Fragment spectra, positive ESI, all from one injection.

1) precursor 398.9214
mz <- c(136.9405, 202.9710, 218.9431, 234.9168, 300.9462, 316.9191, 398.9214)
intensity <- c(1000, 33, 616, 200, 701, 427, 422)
Likely inorganic or metal-containing ion. (p = 0.80). tR 0.4 min.

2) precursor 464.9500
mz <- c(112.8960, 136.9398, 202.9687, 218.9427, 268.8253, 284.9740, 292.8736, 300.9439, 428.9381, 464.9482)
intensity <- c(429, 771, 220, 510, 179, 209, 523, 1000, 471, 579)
Likely inorganic or metal-containing ion. (p = 0.80). tR 0.4 min.

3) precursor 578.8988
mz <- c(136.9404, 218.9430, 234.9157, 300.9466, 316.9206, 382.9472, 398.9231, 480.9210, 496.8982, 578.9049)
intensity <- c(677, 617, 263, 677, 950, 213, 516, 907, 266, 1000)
Likely inorganic or metal-containing ion. (p = 0.80). tR 0.4 min.

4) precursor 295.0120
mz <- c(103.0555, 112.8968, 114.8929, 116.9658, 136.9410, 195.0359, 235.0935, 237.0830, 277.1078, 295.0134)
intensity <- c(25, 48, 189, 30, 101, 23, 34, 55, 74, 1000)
Likely inorganic or metal-containing ion. (p = 0.80). tR 0.5 min.

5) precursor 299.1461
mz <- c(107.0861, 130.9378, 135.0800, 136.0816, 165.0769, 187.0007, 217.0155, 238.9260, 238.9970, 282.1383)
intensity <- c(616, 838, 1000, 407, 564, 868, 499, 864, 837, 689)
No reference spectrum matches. No formula scored well. By mass alone: 107.0861 C8H11+. tR 0.5 min.

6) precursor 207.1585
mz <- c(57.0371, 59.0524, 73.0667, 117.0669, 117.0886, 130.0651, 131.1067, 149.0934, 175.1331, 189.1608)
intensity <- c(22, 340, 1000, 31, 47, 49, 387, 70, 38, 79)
The ion is C10H23O4+. Another ion of the same compound would help confirm this. tR 0.5 min.

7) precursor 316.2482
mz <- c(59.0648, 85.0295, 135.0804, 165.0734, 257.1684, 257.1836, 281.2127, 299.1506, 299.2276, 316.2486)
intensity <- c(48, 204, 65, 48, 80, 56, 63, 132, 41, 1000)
Ion formula probably C17H34NO4+. tR 0.5 min.

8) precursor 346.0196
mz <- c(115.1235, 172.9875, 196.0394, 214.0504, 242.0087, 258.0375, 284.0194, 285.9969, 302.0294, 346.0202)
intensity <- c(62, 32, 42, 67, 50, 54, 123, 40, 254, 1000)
Likely metal adduct ion. (p = 0.65). tR 0.5 min.

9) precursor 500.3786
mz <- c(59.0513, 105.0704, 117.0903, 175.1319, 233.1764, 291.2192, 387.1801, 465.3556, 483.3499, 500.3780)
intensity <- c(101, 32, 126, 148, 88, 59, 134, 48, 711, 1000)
The ion is C24H54NO9+. This scan alone may not settle the call. tR 0.5 min.

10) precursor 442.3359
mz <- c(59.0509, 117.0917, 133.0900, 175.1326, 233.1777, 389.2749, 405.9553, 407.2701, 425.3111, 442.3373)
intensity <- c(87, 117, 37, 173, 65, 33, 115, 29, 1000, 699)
Likely PPG (7), CC(O)COC(C)COC(C)COC(C)COC(C)COC(C)COC(C)CO or a close isomer (C21H44O8, [M+NH4]+). Likely class: Organooxygen compounds. (p = 0.76). tR 0.5 min.
Peak formulas, by exact mass: 442.3373 = precursor; 425.3111 = C21H45O8+ (NH3 lost); 175.1326 = C9H19O3+; 117.0917 = C6H13O2+
Ranked candidates for C21H44O8 [M+NH4]+: 0.41 PPG (7), CC(O)COC(C)COC(C)COC(C)COC(C)COC(C)COC(C)CO; 0.07 CC(O)COCC(C)OCC(C)OCC(C)OCC(C)OCC(C)OCC(C)O; 0.06 OCCCOCCCOCCCOCCCOCCCOCCCOCCCO; 0.46 not listed

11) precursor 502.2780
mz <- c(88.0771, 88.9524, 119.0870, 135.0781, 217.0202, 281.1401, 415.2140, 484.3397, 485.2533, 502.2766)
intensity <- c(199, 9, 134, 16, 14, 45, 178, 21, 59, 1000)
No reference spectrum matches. No formula scored well. Neutral losses: NH3 to 485.2533. By mass alone: 119.0870 C9H11+. tR 0.6 min.

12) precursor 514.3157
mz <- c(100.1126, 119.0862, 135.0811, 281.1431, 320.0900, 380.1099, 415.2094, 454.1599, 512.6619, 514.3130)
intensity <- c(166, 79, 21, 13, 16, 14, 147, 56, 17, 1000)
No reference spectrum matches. No formula scored well. By mass alone: 119.0862 C9H11+, 100.1126 C6H14N+. tR 0.6 min.

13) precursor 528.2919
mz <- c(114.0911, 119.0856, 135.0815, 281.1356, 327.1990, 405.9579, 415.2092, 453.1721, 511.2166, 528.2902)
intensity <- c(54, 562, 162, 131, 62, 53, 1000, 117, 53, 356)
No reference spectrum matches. No formula scored well. By mass alone: 135.0815 C9H11O+, 119.0856 C9H11+. tR 0.6 min.

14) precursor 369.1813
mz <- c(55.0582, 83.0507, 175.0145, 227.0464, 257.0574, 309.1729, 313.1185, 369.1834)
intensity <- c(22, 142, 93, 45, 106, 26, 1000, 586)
Ion formula probably C21H25N2O4+. (p = 0.73). tR 0.8 min.
Peak formulas, by exact mass: 369.1834 = precursor; 313.1185 = C17H17N2O4+ (C4H8 lost); 257.0574 = C13H9N2O4+; 227.0464 = C12H7N2O3+

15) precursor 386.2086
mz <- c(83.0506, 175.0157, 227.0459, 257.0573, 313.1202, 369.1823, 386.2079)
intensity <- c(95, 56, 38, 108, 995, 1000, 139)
Ion formula probably C19H33NO5P+. (p = 0.57). tR 0.8 min.
Peak formulas, by exact mass: 386.2079 = precursor; 369.1823 = C19H30O5P+ (NH3 lost); 313.1202 = C15H22O5P+ (C4H11N lost); 257.0573 = C11H14O5P+; 175.0157 = C6H8O4P+

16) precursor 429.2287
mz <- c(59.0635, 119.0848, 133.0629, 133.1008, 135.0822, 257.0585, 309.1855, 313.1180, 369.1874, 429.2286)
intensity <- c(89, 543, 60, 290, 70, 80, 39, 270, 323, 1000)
Ion formula probably C25H33O6+. This scan alone may not settle the call. tR 0.8 min.

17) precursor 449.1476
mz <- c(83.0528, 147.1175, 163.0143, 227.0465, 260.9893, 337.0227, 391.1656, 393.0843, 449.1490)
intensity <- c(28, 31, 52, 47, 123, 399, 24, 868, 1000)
Ion formula probably C19H31O8P2+. This scan alone may not settle the call. tR 0.9 min.

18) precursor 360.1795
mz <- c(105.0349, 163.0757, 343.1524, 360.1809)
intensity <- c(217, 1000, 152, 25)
[M+NH4]+ of C20H22O5; a weak lead is Di(propylene glycol) dibenzoate, CC(COCC(C)OC(=O)c1ccccc1)OC(=O)c1ccccc1 or something close to it. (p = 0.58). tR 1.0 min.
Peak formulas, by exact mass: 360.1809 = precursor; 163.0757 = C10H11O2+
Ranked candidates for C20H22O5 [M+NH4]+: 0.40 Di(propylene glycol) dibenzoate, CC(COCC(C)OC(=O)c1ccccc1)OC(=O)c1ccccc1; 0.08 3-(3-benzoyloxypropoxy)propyl benzoate, O=C(OCCCOCCCOC(=O)c1ccccc1)c1ccccc1; 0.04 2-(2-benzoyloxypropoxy)propyl benzoate, CC(COC(=O)c1ccccc1)OCC(C)OC(=O)c1ccccc1; 0.03 2-(1-benzoyloxypropan-2-yloxy)propyl benzoate, CC(COC(=O)c1ccccc1)OC(C)COC(=O)c1ccccc1; 0.45 not listed

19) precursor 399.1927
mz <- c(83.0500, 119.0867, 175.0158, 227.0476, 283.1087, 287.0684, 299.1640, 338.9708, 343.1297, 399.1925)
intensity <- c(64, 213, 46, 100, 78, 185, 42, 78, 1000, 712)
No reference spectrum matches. Candidate ion formulas, none certain: C20H32O6P+ (score 0.16, explains 74%). By mass alone: 119.0867 C9H11+, 83.0500 C5H7O+. tR 1.0 min.

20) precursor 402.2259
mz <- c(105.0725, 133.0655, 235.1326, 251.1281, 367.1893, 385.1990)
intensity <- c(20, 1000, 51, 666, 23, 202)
Ion formula probably C23H32NO5+. (p = 0.67). tR 1.0 min.
Peak formulas, by exact mass: 251.1281 = C14H19O4+; 235.1326 = C14H19O3+; 133.0655 = C9H9O+

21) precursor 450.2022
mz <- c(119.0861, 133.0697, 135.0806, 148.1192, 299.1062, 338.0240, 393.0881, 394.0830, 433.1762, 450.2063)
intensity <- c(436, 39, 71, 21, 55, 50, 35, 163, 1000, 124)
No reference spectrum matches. Candidate ion formulas, none certain: C20H33N3NaO5S+ (score 0.12, explains 59%). By mass alone: 119.0861 C9H11+. tR 1.0 min.

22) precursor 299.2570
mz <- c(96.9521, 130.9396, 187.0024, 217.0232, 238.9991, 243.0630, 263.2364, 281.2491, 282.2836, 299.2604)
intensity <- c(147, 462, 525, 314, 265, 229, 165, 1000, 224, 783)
Ion formula probably C18H35O3+. tR 1.0 min.

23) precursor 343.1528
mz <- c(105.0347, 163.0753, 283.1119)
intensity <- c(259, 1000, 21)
Tentatively Di(propylene glycol) dibenzoate, CC(COCC(C)OC(=O)c1ccccc1)OC(=O)c1ccccc1 (C20H22O5, [M+H]+). (p = 0.68). tR 1.0 min.
Peak formulas, by exact mass: 163.0753 = C10H11O2+; 105.0347 = C7H5O+
Ranked candidates for C20H22O5 [M+H]+: 0.68 Di(propylene glycol) dibenzoate, CC(COCC(C)OC(=O)c1ccccc1)OC(=O)c1ccccc1; 0.09 2-(2-benzoyloxypropoxy)propyl benzoate, CC(COC(=O)c1ccccc1)OCC(C)OC(=O)c1ccccc1; 0.08 3-(3-benzoyloxypropoxy)propyl benzoate, O=C(OCCCOCCCOC(=O)c1ccccc1)c1ccccc1; 0.08 2-(1-benzoyloxypropan-2-yloxy)propyl benzoate, CC(COC(=O)c1ccccc1)OC(C)COC(=O)c1ccccc1; 0.07 not listed

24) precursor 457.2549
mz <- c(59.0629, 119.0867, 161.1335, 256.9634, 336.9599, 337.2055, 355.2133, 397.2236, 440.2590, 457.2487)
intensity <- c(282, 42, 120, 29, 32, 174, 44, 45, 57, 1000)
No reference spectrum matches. No formula scored well. By mass alone: 161.1335 C12H17+, 119.0867 C9H11+. tR 1.0 min.

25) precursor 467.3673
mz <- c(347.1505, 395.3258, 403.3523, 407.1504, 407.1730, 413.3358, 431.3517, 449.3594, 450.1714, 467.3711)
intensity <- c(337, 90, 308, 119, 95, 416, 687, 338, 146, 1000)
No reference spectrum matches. No formula scored well. Neutral losses: H2O to 449.3594, CH2O2 + H2O to 403.3523. tR 1.1 min.

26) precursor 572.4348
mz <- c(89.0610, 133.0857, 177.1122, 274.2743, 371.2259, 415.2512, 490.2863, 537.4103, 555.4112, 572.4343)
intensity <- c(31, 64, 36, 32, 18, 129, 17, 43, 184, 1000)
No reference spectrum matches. No formula scored well. Neutral losses: NH3 to 555.4112. By mass alone: 89.0610 C4H9O2+. Possible markers: 89.0610 (polyethylene glycol unit). tR 1.1 min.

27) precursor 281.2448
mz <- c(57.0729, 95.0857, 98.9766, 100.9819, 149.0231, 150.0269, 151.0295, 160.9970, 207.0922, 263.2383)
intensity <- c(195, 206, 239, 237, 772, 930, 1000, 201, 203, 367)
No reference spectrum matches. No formula scored well. tR 1.1 min.

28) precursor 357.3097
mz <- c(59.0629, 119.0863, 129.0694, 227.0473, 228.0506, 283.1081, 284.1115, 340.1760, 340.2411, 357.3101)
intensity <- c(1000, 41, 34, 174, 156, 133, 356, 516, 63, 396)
Ion formula probably C20H41N2O3+. This scan alone may not settle the call. Much of the strong signal is not assigned to this ion. tR 1.1 min.

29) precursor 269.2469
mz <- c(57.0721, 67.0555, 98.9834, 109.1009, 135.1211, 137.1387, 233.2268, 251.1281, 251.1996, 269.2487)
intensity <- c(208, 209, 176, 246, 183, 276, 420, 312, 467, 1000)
Ion formula probably C17H33O2+. tR 1.1 min.

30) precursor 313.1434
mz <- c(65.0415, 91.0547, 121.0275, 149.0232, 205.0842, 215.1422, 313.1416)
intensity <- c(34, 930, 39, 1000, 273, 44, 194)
Likely Benzyl butyl phthalate, CCCCOC(=O)c1ccccc1C(=O)OCc1ccccc1 or a close isomer (C19H20O4, [M+H]+). (p = 0.81). tR 1.1 min.
Peak formulas, by exact mass: 313.1416 = precursor; 149.0232 = C8H5O3+; 91.0547 = C7H7+
Ranked candidates for C19H20O4 [M+H]+: 0.45 Benzyl butyl phthalate, CCCCOC(=O)c1ccccc1C(=O)OCc1ccccc1; 0.55 not listed

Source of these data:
Method: positive ion mode
Run type: pooled QC
Dataset: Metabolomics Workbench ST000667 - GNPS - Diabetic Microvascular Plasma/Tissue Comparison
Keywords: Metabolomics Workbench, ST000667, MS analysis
